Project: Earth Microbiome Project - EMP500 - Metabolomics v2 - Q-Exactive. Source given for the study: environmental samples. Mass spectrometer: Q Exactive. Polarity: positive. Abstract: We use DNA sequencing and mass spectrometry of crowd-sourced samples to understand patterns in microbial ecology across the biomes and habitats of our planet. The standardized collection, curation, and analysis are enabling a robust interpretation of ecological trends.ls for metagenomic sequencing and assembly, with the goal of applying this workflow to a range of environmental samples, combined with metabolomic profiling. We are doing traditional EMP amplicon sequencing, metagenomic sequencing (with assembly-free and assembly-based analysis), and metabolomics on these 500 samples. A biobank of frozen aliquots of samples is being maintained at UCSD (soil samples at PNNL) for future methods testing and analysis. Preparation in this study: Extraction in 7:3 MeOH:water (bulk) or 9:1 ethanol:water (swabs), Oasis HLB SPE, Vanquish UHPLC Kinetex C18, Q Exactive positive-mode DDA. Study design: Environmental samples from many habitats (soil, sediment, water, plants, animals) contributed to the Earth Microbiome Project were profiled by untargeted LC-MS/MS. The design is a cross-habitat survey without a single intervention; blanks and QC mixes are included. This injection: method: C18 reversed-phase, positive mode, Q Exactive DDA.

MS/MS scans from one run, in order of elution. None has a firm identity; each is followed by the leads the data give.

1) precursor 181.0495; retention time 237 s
strong (>30%): 181.0494 [precursor]
medium (5-30%): 65.0389 [C5H5+ (C4H4O4 lost)] 67.0546 [C5H7+ (C4H2O4 lost)] 79.0544 [C6H7+ (C3H2O4 lost)] 85.0285 [C4H5O2+ (C5H4O2 lost)] 93.0699 [C7H9+ (C2O4 lost)] 95.0855 97.0648 [C6H9O+ (C3O3 lost)] 107.0491 [C7H7O+ (C2H2O3 lost)] 107.0854 110.0362 [C6H6O2+•] 121.1011 125.0597 [C7H9O2+ (C2O2 lost)] 135.1168 163.1117 171.0651
weak (<5%): 111.0439 [C6H7O2+ (C3H2O2 lost)] 145.1012
ID: [M+H-H2O]+ of C9H10O5; best candidate, uncertain: Syringic acid, COc1cc(C(=O)O)cc(OC)c1O.
Possible structures for C9H10O5 [M+H-H2O]+ (probability): Syringic acid, COc1cc(C(=O)O)cc(OC)c1O, p=0.55 | 3-Hydroxy-4,5-dimethoxybenzoic acid, COc1cc(C(=O)O)cc(O)c1OC, p=0.05 | none of these, p=0.40

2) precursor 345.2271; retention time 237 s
strong (>30%): 55.0547 [C4H7+] 83.0856 [C6H11+] 97.1012 [C7H13+] 111.0804 [C7H11O+] 125.0960 [C8H13O+] 217.1433 [C11H21O4+ (C7H12O2 lost)]
medium (5-30%): 55.0183 [C3H3O+] 67.0545 [C5H7+] 69.0702 [C5H9+] 79.0543 [C6H7+] 81.0701 [C6H9+] 91.0545 [C7H7+] 93.0699 [C7H9+] 107.0854 [C8H11+] 129.0908 [C7H13O2+] 143.1066 [C8H15O2+] 345.2282 [precursor]
weak (<5%): 109.0649 [C7H9O+]
ID: Ion formula probably C18H33O6+.

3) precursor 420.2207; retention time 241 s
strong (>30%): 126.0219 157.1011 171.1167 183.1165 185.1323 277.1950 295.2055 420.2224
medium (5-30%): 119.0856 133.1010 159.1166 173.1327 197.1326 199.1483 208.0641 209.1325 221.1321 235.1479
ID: Tentative formulas, best first: C23H34NO4S+ (97% of fragment height). If right, neutral C23H33NO4S, [M+H]+. Assuming C23H34NO4S+: fragments: 295.2055 C21H27O+, 277.1950 C21H25+, 235.1479 C18H19+, 221.1321 C17H17+, 209.1325 C16H17+, 208.0641 C7H14NO4S+, 199.1483 C15H19+, 197.1326 C15H17+, 185.1323 C14H17+, 183.1165 C14H15+, 173.1327 C13H17+, 171.1167 C13H15+, 159.1166 C12H15+, 157.1011 C12H13+, 133.1010 C10H13+, 126.0219 C2H8NO3S+, 119.0856 C9H11+. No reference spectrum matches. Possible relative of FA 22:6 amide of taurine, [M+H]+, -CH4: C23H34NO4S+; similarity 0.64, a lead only.

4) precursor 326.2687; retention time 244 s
strong (>30%): 82.0652 [C5H8N+] 308.2582 [C19H34NO2+ (H2O lost)]
medium (5-30%): 55.0547 [C4H7+] 57.0703 [C4H9+] 69.0701 [C5H9+] 80.0496 [C5H6N+] 81.0700 [C6H9+] 83.0856 [C6H11+] 91.0542 [C7H7+] 93.0699 [C7H9+] 94.0651 [C6H8N+] 95.0854 [C7H11+] 97.1012 [C7H13+] 110.0601 [C6H8NO+] 112.0756 [C6H10NO+] 181.1585 [C12H21O+ (C7H15NO2 lost)] 290.2477 [C19H32NO+ (2 H2O lost)] 326.2707 [precursor]
ID: Tentatively the lipid SPB 19:3;O3 (C19H35NO3, [M+H]+).

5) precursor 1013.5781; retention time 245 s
strong (>30%): 126.0217 [C2H8NO3S+] 337.2515 462.2664 [C26H40NO4S+]
medium (5-30%): 159.1170 [C12H15+] 199.1479 [C15H19+] 208.0636 [C7H14NO4S+] 209.1328 213.1648 225.1647 [C17H21+] 227.1433 [C16H19O+] 227.1799 [C17H23+] 241.1946 [C18H25+] 319.2436 480.2748
weak (<5%): 145.9807 211.1482 [C16H19+] 333.2690 498.2932
ID: Ion formula probably C52H89N2O13S2+. Another ion of the same compound would help confirm this.

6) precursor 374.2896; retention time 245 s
strong (>30%): 88.0757 [C4H10NO+] 188.1645 [C10H22NO2+ (C10H18O3 lost)]
medium (5-30%): 260.1857 [C13H26NO4+ (C7H14O lost)] 374.2897 [precursor]
weak (<5%): 58.0656 69.0702 70.0655 73.0524 81.0700 107.0855 109.0647 109.1013 125.0960 137.0596 144.1386 173.1175 216.1591 242.1747
ID: Likely formula C20H39NO5 ([M+H]+, ion C20H40NO5+).

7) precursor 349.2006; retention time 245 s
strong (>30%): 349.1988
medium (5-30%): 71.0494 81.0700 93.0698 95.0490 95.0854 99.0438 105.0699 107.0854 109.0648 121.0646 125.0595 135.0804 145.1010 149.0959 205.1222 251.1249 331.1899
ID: Losses from the precursor: H2O to 331.1899. Fragments with one fitting formula: 149.0959 C10H13O+, 145.1010 C11H13+, 135.0804 C9H11O+, 125.0595 C7H9O2+, 121.0646 C8H9O+, 109.0648 C7H9O+, 107.0854 C8H11+, 105.0699 C8H9+, 99.0438 C5H7O2+, 95.0854 C7H11+, 95.0490 C6H7O+, 93.0698 C7H9+, 81.0700 C6H9+, 71.0494 C4H7O+. No formula scored well. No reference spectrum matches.

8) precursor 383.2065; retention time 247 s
strong (>30%): 71.0494 [C4H7O+] 99.0440 [C5H7O2+]
medium (5-30%): 81.0703 [C6H9+] 83.0492 [C5H7O+] 95.0857 [C7H11+] 97.0650 [C6H9O+] 107.0857 [C8H11+] 109.0652 [C7H9O+] 111.0805 [C7H11O+] 123.0439 [C7H7O2+] 123.0808 [C8H11O+] 137.0964 [C9H13O+] 165.0911 [C10H13O2+] 231.1027 365.2818 383.2050 [precursor]
weak (<5%): 109.1011 [C8H13+] 125.0960 [C8H13O+]
ID: Ion formula probably C20H31O7+. Another ion of the same compound would help confirm this.

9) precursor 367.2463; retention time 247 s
strong (>30%): 81.0699 [C6H9+] 93.0696 [C7H9+] 95.0854 [C7H11+] 99.0440 [C5H7O2+] 107.0855 [C8H11+] 123.0805 [C8H11O+] 125.0960 [C8H13O+] 149.0962 [C10H13O+] 275.2002 [C18H27O2+ (C3H8O3 lost)] 367.2502 [precursor]
medium (5-30%): 71.0494 [C4H7O+] 99.0805 [C6H11O+] 109.0646 [C7H9O+] 119.0856 [C9H11+] 121.1009 [C9H13+] 135.0802 [C9H11O+] 151.1118 [C10H15O+] 159.1163 [C12H15+]
ID: Likely formula C21H34O5 ([M+H]+, ion C21H35O5+).

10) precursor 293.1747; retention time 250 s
strong (>30%): 71.0858 [C5H11+] 81.0700 [C6H9+] 83.0492 [C5H7O+] 93.0699 [C7H9+] 95.0491 [C6H7O+ (C11H18O3 lost)] 95.0855 [C7H11+ (C10H14O4 lost)] 99.0804 [C6H11O+ (C11H14O3 lost)] 107.0854 [C8H11+ (C9H14O4 lost)] 119.0854 [C9H11+ (C8H14O4 lost)] 123.0803 [C8H11O+ (C9H14O3 lost)] 125.0596 [C7H9O2+ (C10H16O2 lost)] 137.0959 [C9H13O+ (C8H12O3 lost)] 149.0960 [C10H13O+ (C7H12O3 lost)] 151.1117 [C10H15O+ (C7H10O3 lost)] 153.0909 [C9H13O2+ (C8H12O2 lost)] 163.1114 [C11H15O+ (C6H10O3 lost)] 275.2004 293.1734 [precursor]
ID: Ion formula C17H25O4+; adduct and structure open. A better scan would help confirm this.

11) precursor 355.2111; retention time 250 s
strong (>30%): 83.0857 [C6H11+] 97.1012 [C7H13+] 111.0805 [C7H11O+] 125.0960 [C8H13O+] 175.0964 [C8H15O4+ (C11H16O2 lost)] 189.1119 [C9H17O4+ (C10H14O2 lost)] 355.2120 [precursor]
medium (5-30%): 55.0547 [C4H7+] 67.0545 [C5H7+] 69.0703 [C5H9+] 79.0544 [C6H7+] 81.0699 [C6H9+] 93.0700 [C7H9+] 95.0857 [C7H11+] 107.0855 [C8H11+] 129.0909 [C7H13O2+] 139.0754 [C8H11O2+] 157.0861 [C8H13O3+ (C11H18O3 lost)]
ID: Ion formula probably C19H31O6+.

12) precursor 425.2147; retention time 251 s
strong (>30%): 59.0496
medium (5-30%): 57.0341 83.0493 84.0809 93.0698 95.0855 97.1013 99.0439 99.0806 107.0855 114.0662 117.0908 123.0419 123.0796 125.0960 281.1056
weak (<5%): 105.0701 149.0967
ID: Fragments with one fitting formula: 125.0960 C8H13O+, 117.0908 C6H13O2+, 114.0662 C4H8N3O+, 107.0855 C8H11+, 99.0806 C6H11O+, 99.0439 C5H7O2+, 97.1013 C7H13+, 95.0855 C7H11+, 93.0698 C7H9+, 84.0809 C5H10N+, 83.0493 C5H7O+, 59.0496 C3H7O+. No formula scored well. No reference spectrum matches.

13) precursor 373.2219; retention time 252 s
strong (>30%): 55.0547 [C4H7+] 83.0856 [C6H11+] 97.1012 [C7H13+] 111.0804 [C7H11O+] 125.0960 [C8H13O+] 189.1120 [C9H17O4+ (C10H16O3 lost)]
medium (5-30%): 67.0546 [C5H7+] 69.0702 [C5H9+] 79.0544 [C6H7+] 81.0700 [C6H9+] 93.0699 [C7H9+] 107.0854 [C8H11+] 129.0909 [C7H13O2+] 157.0862 [C8H13O3+] 171.1018 [C9H15O3+] 175.0965 [C8H15O4+ (C11H18O3 lost)] 245.1381 [C12H21O5+ (C7H12O2 lost)] 373.2251 [precursor]
ID: Ion formula probably C19H33O7+.

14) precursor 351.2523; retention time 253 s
strong (>30%): 81.0699 [C6H9+] 93.0700 [C7H9+] 95.0856 [C7H11+] 99.0440 [C5H7O2+] 107.0855 [C8H11+] 111.0804 [C7H11O+] 125.0960 [C8H13O+] 147.1164 [C11H15+] 149.0961 [C10H13O+] 183.1013 [C10H15O3+ (C11H20O lost)] 189.1270 [C13H17O+ (C8H18O3 lost)] 195.1014 [C11H15O3+ (C10H20O lost)] 209.1170 [C12H17O3+ (C9H18O lost)] 277.2165 [C18H29O2+ (C3H6O2 lost)] 293.1743 [C17H25O4+ (C4H10 lost)] 315.1953 333.2056 351.2554 [precursor]
ID: Ion formula probably C21H35O4+.

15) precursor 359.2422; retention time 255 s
strong (>30%): 55.0547 [C4H7+] 79.0544 [C6H7+] 83.0856 [C6H11+] 97.1012 [C7H13+] 107.0855 [C8H11+] 125.0960 [C8H13O+] 359.2441 [precursor]
medium (5-30%): 57.0339 [C3H5O+] 67.0546 [C5H7+] 69.0339 [C4H5O+] 69.0702 [C5H9+] 81.0700 [C6H9+] 83.0492 [C5H7O+] 95.0855 [C7H11+] 143.1066 [C8H15O2+] 147.1172 [C11H15+] 199.1321 [C11H19O3+ (C8H16O3 lost)] 217.1428 [C11H21O4+ (C8H14O2 lost)]
ID: Ion formula probably C19H35O6+. Another ion of the same compound would help confirm this.

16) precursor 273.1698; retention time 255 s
strong (>30%): 97.1012 [C7H13+ (C7H12O5 lost)] 107.0855 [C8H11+ (C6H14O5 lost)] 125.0961 [C8H13O+ (C6H12O4 lost)] 189.1120 [C9H17O4+ (C5H8O lost)]
medium (5-30%): 55.0547 [C4H7+] 57.0340 [C3H5O+] 67.0546 [C5H7+] 79.0544 [C6H7+ (C8H18O5 lost)] 81.0701 [C6H9+ (C8H16O5 lost)] 83.0856 [C6H11+ (C8H14O5 lost)] 93.0699 [C7H9+ (C7H16O5 lost)] 109.1013 [C8H13+ (C6H12O5 lost)] 135.0803 [C9H11O+ (C5H14O4 lost)] 153.0910 [C9H13O2+ (C5H12O3 lost)] 171.1018 [C9H15O3+ (C5H10O2 lost)] 171.1379 [C10H19O2+ (C4H6O3 lost)] 217.1435 [C11H21O4+ (C3H4O lost)] 273.1673 [precursor]
ID: Likely formula C14H24O5 ([M+H]+, ion C14H25O5+).

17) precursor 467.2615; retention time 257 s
strong (>30%): 251.1253 [C12H20NaO4+]
medium (5-30%): 123.0417 [C5H8NaO2+] 167.0679 [C7H12NaO3+] 233.1150 [C12H18NaO3+] 265.1410 [C13H22NaO4+] 293.1359 [C14H22NaO5+ (C9H18O3 lost)] 309.1665 [C15H26NaO5+ (C8H14O3 lost)] 467.2631 [precursor]
weak (<5%): 59.0496 [C3H7O+] 101.0594 107.0850 111.0419 119.0859 [C9H11+] 137.0596 [C8H9O2+] 207.0997 222.1222 291.1566 [C15H24NaO4+ (C8H16O4 lost)] 351.1757
ID: Ion formula probably C23H40NaO8+.

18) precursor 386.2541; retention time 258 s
strong (>30%): 99.0441 [C5H7O2+] 125.0963 [C8H13O+] 333.2060 [C20H29O4+ (2 H2O + NH3 lost)] 351.2168 [C20H31O5+ (H2O + NH3 lost)]
medium (5-30%): 85.0285 [C4H5O2+] 95.0856 [C7H11+] 107.0855 [C8H11+] 123.0804 [C8H11O+] 149.0961 [C10H13O+] 167.1067 [C10H15O2+] 177.1272 [C12H17O+] 183.1012 [C10H15O3+] 189.1278 [C13H17O+ (C7H19NO5 lost)] 195.1013 [C11H15O3+ (C9H21NO3 lost)] 209.1170 [C12H17O3+ (C8H19NO3 lost)] 223.1336 [C13H19O3+ (C7H17NO3 lost)] 297.1861 315.1953 [C20H27O3+ (H9NO3 lost)]
ID: Ion formula probably C20H36NO6+.

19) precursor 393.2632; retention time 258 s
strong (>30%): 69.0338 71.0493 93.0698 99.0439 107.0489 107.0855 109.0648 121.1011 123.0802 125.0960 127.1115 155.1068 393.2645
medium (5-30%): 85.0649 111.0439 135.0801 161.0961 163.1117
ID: Fragments with one fitting formula: 163.1117 C11H15O+, 155.1068 C9H15O2+, 135.0801 C9H11O+, 127.1115 C8H15O+, 125.0960 C8H13O+, 123.0802 C8H11O+, 121.1011 C9H13+, 111.0439 C6H7O2+, 109.0648 C7H9O+, 107.0855 C8H11+, 107.0489 C7H7O+, 99.0439 C5H7O2+, 93.0698 C7H9+, 85.0649 C5H9O+, 71.0493 C4H7O+, 69.0338 C4H5O+. No formula scored well. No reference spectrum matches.

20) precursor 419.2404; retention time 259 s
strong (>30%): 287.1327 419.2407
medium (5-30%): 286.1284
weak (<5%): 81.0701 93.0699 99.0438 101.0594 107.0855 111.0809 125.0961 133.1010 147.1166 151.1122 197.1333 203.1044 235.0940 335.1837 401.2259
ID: Ion formula probably C22H36NaO6+. A better scan would help confirm this.

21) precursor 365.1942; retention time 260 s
strong (>30%): 365.1933 [precursor]
medium (5-30%): 81.0702 [C6H9+] 93.0700 [C7H9+] 95.0856 [C7H11+] 99.0440 [C5H7O2+] 107.0856 [C8H11+] 109.1010 [C8H13+] 119.0860 [C9H11+] 121.1011 [C9H13+] 123.0804 [C8H11O+] 125.0961 [C8H13O+] 127.1117 [C8H15O+] 133.1009 [C10H13+] 145.1017 [C11H13+] 149.0963 [C10H13O+] 163.1118 [C11H15O+] 273.1846 [C18H25O2+ (H5NaO4 lost)] 291.1959 [C18H27O3+ (H3NaO3 lost)]
ID: Ion formula probably C18H30NaO6+. Another ion of the same compound would help confirm this.

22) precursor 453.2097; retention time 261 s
strong (>30%): 209.0782 [C9H14NaO4+] 453.2091 [precursor]
medium (5-30%): 107.0856 [C8H11+] 125.0958 [C8H13O+] 165.0903 [C10H13O2+] 170.1538 265.1041 [C12H18NaO5+ (C9H16O4 lost)] 277.1776 [C15H26NaO3+ (C6H8O6 lost)]
weak (<5%): 81.0701 [C6H9+] 84.0812 95.0855 [C7H11+] 97.1010 [C7H13+] 110.0712 123.0803 [C8H11O+] 135.1165 [C10H15+] 159.1173 [C12H15+] 245.1388 [C12H21O5+] 267.1203 [C12H20NaO5+ (C9H14O4 lost)]
ID: Likely formula C21H34O9 ([M+Na]+, ion C21H34NaO9+).

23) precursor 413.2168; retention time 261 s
strong (>30%): 81.0700 [C6H9+] 95.0856 [C7H11+] 97.1012 [C7H13+] 123.0804 [C8H11O+] 125.0961 [C8H13O+] 189.1121 [C9H17O4+] 413.2163 [precursor]
medium (5-30%): 55.0547 [C4H7+] 67.0546 [C5H7+] 79.0544 [C6H7+] 83.0857 [C6H11+] 93.0699 [C7H9+] 105.0698 [C8H9+] 107.0853 [C8H11+] 141.0909 [C8H13O2+] 171.1010 [C9H15O3+] 187.0965 [C9H15O4+] 227.1274 [C12H19O4+ (C9H14O4 lost)]
ID: Ion formula probably C21H33O8+. Another ion of the same compound would help confirm this.

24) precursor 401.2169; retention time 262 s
strong (>30%): 55.0547 [C4H7+] 83.0856 [C6H11+] 97.1012 [C7H13+] 111.0804 [C7H11O+] 125.0960 [C8H13O+] 175.0965 [C8H15O4+] 189.1120 [C9H17O4+] 401.2169 [precursor]
medium (5-30%): 67.0546 [C5H7+] 69.0702 [C5H9+] 93.0699 [C7H9+] 107.0854 [C8H11+] 129.0909 [C7H13O2+] 139.0750 [C8H11O2+] 157.0859 [C8H13O3+] 171.1017 [C9H15O3+] 213.1119 [C11H17O4+ (C9H16O4 lost)] 227.1276 [C12H19O4+ (C8H14O4 lost)]
ID: Ion formula probably C20H33O8+.

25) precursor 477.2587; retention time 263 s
strong (>30%): 285.1963 [C18H25N2O+ (C7H12O6 lost)] 345.2171 [C20H29N2O3+ (C5H8O4 lost)]
medium (5-30%): 73.0286 [C3H5O2+] 146.0598 [C9H8NO+] 147.0552 [C8H7N2O+] 158.0598 [C10H8NO+] 172.0757 [C11H10NO+] 184.0756 [C12H10NO+] 198.0547 [C12H8NO2+] 212.0703 [C13H10NO2+] 264.1747 [C19H22N+] 268.1682 282.1850 [C19H24NO+ (C6H13NO6 lost)] 284.2013 [C19H26NO+ (C6H11NO6 lost)] 292.1694 310.1797 [C20H24NO2+ (C5H13NO5 lost)] 327.2070 [C20H27N2O2+ (C5H10O5 lost)] 328.1897 [C20H26NO3+ (C5H11NO4 lost)]
ID: Likely formula C25H36N2O7 ([M+H]+, ion C25H37N2O7+).
